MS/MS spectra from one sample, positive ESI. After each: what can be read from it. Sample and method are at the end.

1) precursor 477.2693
101.072|911,
116.070|2006 = C5H10NO2+,
120.083|1791,
126.022|5269,
147.046|904,
147.117|2703 = C11H15+,
149.132|975 = C11H17+,
159.116|1659 = C12H15+,
161.130|2166,
163.111|1041 = C11H15O+,
173.131|1041,
175.111|1093 = C12H15O+,
177.126|1204,
185.133|1107 = C14H17+,
187.144|10000 = C9H19N2O2+,
189.130|1033,
199.147|1982 = C15H19+,
204.099|899,
208.061|953,
209.130|965,
211.145|1121,
215.138|2769 = C10H19N2O3+,
227.142|1447 = C16H19O+,
263.136|1140,
319.241|2239,
337.252|3279 = C22H31N3+•,
355.262|1333 = C22H33N3O+•,
462.263|1361
What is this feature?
Likely formula C24H36N4O6 ([M+H]+, ion C24H37N4O6+). Elutes at 4.1 min.

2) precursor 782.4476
126.023|1049 = C2H8NO3S+,
337.243|635,
460.256|746 = C19H42NO9S+,
462.221|684,
462.268|1713,
463.265|1011,
464.264|640 = C25H38NO7+,
478.265|2200 = C22H40NO10+,
479.270|881,
480.277|10000,
481.279|4043,
482.276|943 = C22H44NO8S+,
496.268|1256,
498.286|2435,
499.285|553 = C30H43O4S+,
514.276|1227,
515.293|703,
516.301|770,
532.285|977,
533.325|804,
534.331|621,
537.269|404,
538.279|3132,
539.285|1367
Which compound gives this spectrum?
Best ion formula, uncertain: C41H68NO11S+. This scan alone may not settle the call. Elutes at 4.2 min.
Ranked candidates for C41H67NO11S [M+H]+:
- CC(CCC(=O)NCCS(=O)(=O)O)C1CCC2C3C(OC4OC5OC6(C)CCC7C(C)CCC(C4C)C57OO6)CC4CC(O)CCC4(C)C3CC(O)C12C, p=10%
- CC(CCC(=O)NCCS(=O)(=O)O)C1CCC2C3C(O)CC4CC(OC5OC6OC7(C)CCC8C(C)CCC(C5C)C68OO7)CCC4(C)C3CC(O)C12C, p=10%
- CC(CCC(=O)NCCS(=O)(=O)O)C1CCC2C3C(O)C(O)C4CC(OC5OC6OC7(C)CCC8C(C)CCC(C5C)C68OO7)CCC4(C)C3CCC12C, p=8%
- something else, p=72%

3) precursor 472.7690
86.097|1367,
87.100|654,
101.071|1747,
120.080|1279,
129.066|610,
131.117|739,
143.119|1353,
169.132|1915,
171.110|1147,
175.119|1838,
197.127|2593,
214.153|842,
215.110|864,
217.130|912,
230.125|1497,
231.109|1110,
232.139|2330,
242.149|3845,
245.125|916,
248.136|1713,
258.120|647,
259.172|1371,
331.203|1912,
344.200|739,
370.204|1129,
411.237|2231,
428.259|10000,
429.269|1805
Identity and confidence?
Fragments with one fitting formula: 120.080 C8H10N+, 101.071 C4H9N2O+. Formula: undetermined. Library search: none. Elutes at 4.2 min.

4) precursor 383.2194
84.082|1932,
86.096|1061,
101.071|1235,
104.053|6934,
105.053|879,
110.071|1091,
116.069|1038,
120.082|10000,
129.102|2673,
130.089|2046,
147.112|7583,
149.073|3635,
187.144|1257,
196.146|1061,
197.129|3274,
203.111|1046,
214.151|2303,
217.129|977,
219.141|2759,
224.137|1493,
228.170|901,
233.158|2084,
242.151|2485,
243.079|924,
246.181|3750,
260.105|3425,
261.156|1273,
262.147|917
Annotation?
Fragments with one fitting formula: 147.112 C6H15N2O2+, 129.102 C6H13N2O+, 101.071 C4H9N2O+, 86.096 C5H12N+. Formula: undetermined. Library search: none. Elutes at 4.2 min.

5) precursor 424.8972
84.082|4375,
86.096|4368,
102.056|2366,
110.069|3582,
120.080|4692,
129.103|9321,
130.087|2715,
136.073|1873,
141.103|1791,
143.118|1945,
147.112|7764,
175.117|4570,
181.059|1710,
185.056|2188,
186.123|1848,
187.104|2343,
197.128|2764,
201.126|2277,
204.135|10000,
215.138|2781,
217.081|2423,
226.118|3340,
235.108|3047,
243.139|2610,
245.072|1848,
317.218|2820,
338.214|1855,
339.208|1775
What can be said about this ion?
Fragments with one fitting formula: 147.112 C6H15N2O2+, 143.118 C7H15N2O+, 130.087 C6H12NO2+, 120.080 C8H10N+, 86.096 C5H12N+. Possible markers: 120.080 (phenylalanine immonium), 86.096 (leucine or isoleucine immonium). Formula: undetermined. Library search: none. Elutes at 4.3 min.

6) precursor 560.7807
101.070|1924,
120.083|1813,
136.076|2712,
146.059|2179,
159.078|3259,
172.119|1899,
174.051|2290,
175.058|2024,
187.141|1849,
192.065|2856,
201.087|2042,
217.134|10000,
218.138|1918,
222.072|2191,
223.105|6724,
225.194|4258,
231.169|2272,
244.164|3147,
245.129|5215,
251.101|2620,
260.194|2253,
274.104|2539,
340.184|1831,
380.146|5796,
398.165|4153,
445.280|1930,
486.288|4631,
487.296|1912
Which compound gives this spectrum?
Fragments with one fitting formula: 101.070 C4H9N2O+. Formula: undetermined. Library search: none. Elutes at 4.3 min.

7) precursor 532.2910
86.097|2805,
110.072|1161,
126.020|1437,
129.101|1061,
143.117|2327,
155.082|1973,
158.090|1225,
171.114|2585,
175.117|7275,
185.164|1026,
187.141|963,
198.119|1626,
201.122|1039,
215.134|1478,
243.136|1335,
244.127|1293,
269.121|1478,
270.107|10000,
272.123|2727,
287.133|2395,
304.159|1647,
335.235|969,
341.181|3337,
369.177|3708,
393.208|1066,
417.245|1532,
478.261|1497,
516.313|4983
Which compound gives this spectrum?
Composition C26H46NO8S+; not identified further. This scan alone may not settle the call. Elutes at 4.3 min.

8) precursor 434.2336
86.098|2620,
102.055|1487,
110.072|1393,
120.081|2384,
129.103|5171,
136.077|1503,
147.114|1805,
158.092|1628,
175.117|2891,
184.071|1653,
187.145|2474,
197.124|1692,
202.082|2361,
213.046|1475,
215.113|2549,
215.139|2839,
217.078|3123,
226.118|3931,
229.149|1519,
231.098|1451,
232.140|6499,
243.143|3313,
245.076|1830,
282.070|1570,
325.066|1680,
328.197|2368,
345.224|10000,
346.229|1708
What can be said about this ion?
Fragments with one fitting formula: 120.081 C8H10N+, 102.055 C4H8NO2+. Possible markers: 120.081 (phenylalanine immonium). Formula: undetermined. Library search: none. Elutes at 4.3 min.

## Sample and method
Organism or sample type: Mus musculus
Instrument: maXis
Method: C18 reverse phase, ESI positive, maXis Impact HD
Health: healthy
Background: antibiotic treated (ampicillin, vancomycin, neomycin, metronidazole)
Material: ileum
Treatment: gavage of Taurocholic acid
Extract: methanol-water (7:3)
Study: Antibiotic Mice All Tissue
Tags: Antibiotics, Bile Acids, Mice tissue
Accession: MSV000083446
